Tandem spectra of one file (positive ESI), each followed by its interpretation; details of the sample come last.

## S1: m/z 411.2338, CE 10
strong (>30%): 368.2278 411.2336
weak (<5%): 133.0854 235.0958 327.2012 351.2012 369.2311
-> Tentative formulas, best first: C17H35N2O9+ (score 0.22, explains 72%). Precursor loses HNCO to 368.2278.

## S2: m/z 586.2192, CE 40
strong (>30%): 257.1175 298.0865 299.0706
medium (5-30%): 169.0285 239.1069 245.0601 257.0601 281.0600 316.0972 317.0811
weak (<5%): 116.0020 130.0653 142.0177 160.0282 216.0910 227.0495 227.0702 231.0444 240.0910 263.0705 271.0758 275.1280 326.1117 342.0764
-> Tentative formulas, best first: C32H32N3O8+ (score 0.31, explains 97%).

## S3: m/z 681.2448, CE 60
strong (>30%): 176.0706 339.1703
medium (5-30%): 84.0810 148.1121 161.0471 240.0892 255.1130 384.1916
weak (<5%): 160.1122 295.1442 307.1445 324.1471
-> Tentative formulas, best first: C38H37N2O10+ (score 0.19, explains 92%). Small ions: 148.1121 C10H14N+, 84.0810 C5H10N+.

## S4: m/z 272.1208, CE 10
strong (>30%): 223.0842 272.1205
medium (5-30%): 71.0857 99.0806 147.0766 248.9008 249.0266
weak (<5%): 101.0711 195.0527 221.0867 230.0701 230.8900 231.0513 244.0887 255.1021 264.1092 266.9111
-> Small ions: 147.0766 C5H11N2O3+, 71.0857 C5H11+.

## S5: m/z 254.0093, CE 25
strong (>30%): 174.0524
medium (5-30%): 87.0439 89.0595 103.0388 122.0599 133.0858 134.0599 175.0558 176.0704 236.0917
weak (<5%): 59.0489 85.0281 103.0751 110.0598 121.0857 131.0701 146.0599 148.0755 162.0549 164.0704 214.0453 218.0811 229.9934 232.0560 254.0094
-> Precursor loses SO3 to 174.0524. Small ions: 103.0388 C4H7O3+.

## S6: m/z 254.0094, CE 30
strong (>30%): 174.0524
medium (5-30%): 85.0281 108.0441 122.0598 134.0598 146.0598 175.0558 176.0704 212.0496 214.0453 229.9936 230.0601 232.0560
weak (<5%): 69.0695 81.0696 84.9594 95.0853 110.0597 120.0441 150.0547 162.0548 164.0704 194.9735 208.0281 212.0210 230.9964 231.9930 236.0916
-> Precursor loses SO3 to 174.0524.

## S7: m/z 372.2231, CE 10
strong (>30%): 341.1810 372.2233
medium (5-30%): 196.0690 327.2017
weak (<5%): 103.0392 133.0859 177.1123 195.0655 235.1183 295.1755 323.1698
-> C15H34NO9+; most likely C15H30O9 as [M+NH4]+. No structure assigned. A better scan would help confirm this.
Structure candidates for C15H30O9 [M+NH4]+, most likely first: 11% O=C(O)CCOCCOCCOCCOCCOCCOCCO; 7% COC(=O)COCCOCCOCCOCCOCCOCCO; 4% O=COCCOCCOCCOCCOCCOCCOCCO (in silico); 78% other
Peak formulas, by exact mass: 372.2233 = precursor; 341.1810 = C14H29O9+ loss of CH5N; 327.2017 = C14H31O8+ loss of CH3NO; 323.1698 = C14H27O8+ loss of CH7NO; 195.0655 = C10H11O4+ loss of C5H23NO5; 133.0859 = C6H13O3+; 103.0392 = C4H7O3+

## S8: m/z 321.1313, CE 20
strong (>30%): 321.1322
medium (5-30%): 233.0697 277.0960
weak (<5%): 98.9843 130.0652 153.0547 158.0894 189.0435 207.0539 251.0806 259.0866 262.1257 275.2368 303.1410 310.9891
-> Composition C12H26KO7+; not identified further. Another ion of the same compound would help confirm this.

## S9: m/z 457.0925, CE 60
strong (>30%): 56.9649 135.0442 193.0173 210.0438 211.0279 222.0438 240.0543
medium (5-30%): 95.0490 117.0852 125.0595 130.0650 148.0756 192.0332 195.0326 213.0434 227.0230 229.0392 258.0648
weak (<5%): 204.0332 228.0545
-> Small ions: 148.0756 C9H10NO+, 130.0650 C9H8N+, 125.0595 C7H9O2+, 95.0490 C6H7O+.

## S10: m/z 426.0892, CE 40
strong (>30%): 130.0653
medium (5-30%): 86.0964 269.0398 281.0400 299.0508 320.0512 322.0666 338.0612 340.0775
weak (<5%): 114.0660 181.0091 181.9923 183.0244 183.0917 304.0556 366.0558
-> Tentative formulas, best first: C18H21ClN3O5S+ (score 0.59, explains 97%). Top candidate: [M+H]+ of C18H20ClN3O5S. Assuming C18H21ClN3O5S+: fragments: 366.0558 C17H17ClNO4S+, 340.0775 C16H19ClNO3S+, 338.0612 C16H17ClNO3S+, 322.0666 C16H17ClNO2S+, 320.0512 C16H15ClNO2S+, 299.0508 C14H16ClO3S+, 281.0400 C14H14ClO2S+, 269.0398 C13H14ClO2S+, 130.0653 C9H8N+, 86.0964 C5H12N+.

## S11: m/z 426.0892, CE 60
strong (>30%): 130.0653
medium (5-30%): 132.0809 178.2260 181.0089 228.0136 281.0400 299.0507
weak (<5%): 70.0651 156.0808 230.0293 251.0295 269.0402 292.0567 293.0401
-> Small ions: 132.0809 C9H10N+, 130.0653 C9H8N+.

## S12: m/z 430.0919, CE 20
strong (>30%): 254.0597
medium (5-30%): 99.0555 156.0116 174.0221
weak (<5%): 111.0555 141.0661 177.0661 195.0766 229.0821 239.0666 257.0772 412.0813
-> Tentatively Cc1cc(N(C2OC(C(=O)O)C(O)C(O)C2O)S(=O)(=O)c2ccc(N)cc2)no1 (C16H19N3O9S, [M+H]+).
Structure candidates for C16H19N3O9S [M+H]+, most likely first: 70% Cc1cc(N(C2OC(C(=O)O)C(O)C(O)C2O)S(=O)(=O)c2ccc(N)cc2)no1; 4% Cc1cc(N(C(=O)C2OC(O)C(O)C(O)C2O)S(=O)(=O)c2ccc(N)cc2)no1; 26% other
Peak formulas, by exact mass: 254.0597 = C10H12N3O3S+ loss of C6H8O6; 174.0221 = C6H8NO3S+; 156.0116 = C6H6NO2S+; 99.0555 = C4H7N2O+

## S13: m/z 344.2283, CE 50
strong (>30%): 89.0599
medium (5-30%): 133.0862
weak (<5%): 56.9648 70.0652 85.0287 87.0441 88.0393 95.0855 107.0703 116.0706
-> Likely heptaethylene glycol, OCCOCCOCCOCCOCCOCCOCCO (C14H30O8, [M+NH4]+). Likely class: Organooxygen compounds.
Structure candidates for C14H30O8 [M+NH4]+, most likely first: 89% heptaethylene glycol, OCCOCCOCCOCCOCCOCCOCCO; 11% other
Peak formulas, by exact mass: 133.0862 = C6H13O3+ from *CCOCCOCCO; 89.0599 = C4H9O2+ from *CCOCCO; 87.0441 = C4H7O2+; 85.0287 = C4H5O2+

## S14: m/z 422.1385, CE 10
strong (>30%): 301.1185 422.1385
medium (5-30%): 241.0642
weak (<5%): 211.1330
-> C19H24N3O6S+; most likely C19H23N3O6S as [M+H]+. No structure assigned. A better scan would help confirm this.
Peak formulas, by exact mass: 422.1385 = precursor; 301.1185 = C16H17N2O4+ loss of C3H7NO2S

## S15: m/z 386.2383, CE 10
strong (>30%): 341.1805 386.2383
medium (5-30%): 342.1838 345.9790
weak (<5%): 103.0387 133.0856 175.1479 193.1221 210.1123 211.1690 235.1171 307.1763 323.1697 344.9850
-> C16H36NO9+; most likely C16H32O9 as [M+NH4]+. No structure assigned. A better scan would help confirm this.
Structure candidates for C16H32O9 [M+NH4]+, most likely first: 13% CCOC(=O)COCCOCCOCCOCCOCCOCCO; 87% other
Peak formulas, by exact mass: 386.2383 = precursor; 341.1805 = C14H29O9+ loss of C2H7N; 210.1123 = C11H16NO3+ loss of C5H20O6; 193.1221 = C12H17O2+ loss of C4H19NO7

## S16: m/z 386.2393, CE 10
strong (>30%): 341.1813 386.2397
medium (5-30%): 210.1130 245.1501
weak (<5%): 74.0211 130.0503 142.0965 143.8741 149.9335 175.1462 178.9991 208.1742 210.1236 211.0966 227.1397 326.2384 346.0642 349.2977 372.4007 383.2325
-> Composition C16H36NO9+; not identified further. A better scan would help confirm this.
Peak formulas, by exact mass: 386.2397 = precursor; 341.1813 = C14H29O9+ loss of C2H7N; 211.0966 = C11H15O4+ loss of C5H21NO5; 210.1130 = C11H16NO3+ loss of C5H20O6

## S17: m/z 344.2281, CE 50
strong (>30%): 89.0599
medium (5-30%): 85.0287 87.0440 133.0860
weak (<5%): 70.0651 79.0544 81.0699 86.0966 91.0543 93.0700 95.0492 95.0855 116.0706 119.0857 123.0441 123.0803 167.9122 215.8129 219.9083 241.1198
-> Likely heptaethylene glycol, OCCOCCOCCOCCOCCOCCOCCO (C14H30O8, [M+NH4]+). Likely class: Organooxygen compounds.
Structure candidates for C14H30O8 [M+NH4]+, most likely first: 88% heptaethylene glycol, OCCOCCOCCOCCOCCOCCOCCO; 12% other
Peak formulas, by exact mass: 133.0860 = C6H13O3+ from *CCOCCOCCO; 123.0441 = C7H7O2+; 89.0599 = C4H9O2+ from *CCOCCO; 87.0440 = C4H7O2+; 85.0287 = C4H5O2+; 81.0699 = C6H9+

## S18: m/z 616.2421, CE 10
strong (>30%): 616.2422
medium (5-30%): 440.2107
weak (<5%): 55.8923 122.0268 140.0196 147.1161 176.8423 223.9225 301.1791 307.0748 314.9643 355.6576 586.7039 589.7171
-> C28H42NO12S+; most likely C28H41NO12S as [M+H]+. No structure assigned. A better scan would help confirm this.
Peak formulas, by exact mass: 616.2422 = precursor; 440.2107 = C22H34NO6S+ loss of C6H8O6; 147.1161 = C11H15+; 140.0196 = C2H6NO6+; 122.0268 = C3H8NO2S+

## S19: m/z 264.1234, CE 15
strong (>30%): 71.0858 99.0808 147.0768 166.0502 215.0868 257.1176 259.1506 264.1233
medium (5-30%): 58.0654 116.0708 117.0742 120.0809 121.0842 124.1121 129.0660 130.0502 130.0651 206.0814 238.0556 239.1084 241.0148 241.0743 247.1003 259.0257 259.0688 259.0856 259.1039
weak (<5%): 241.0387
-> Small ions: 130.0651 C9H8N+, 130.0502 C5H8NO3+, 129.0660 C5H9N2O2+, 124.1121 C8H14N+, 120.0809 C8H10N+, 116.0708 C5H10NO2+, 99.0808 C6H11O+, 71.0858 C5H11+, 58.0654 C3H8N+.

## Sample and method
Source given for the study: Homo sapiens
Title: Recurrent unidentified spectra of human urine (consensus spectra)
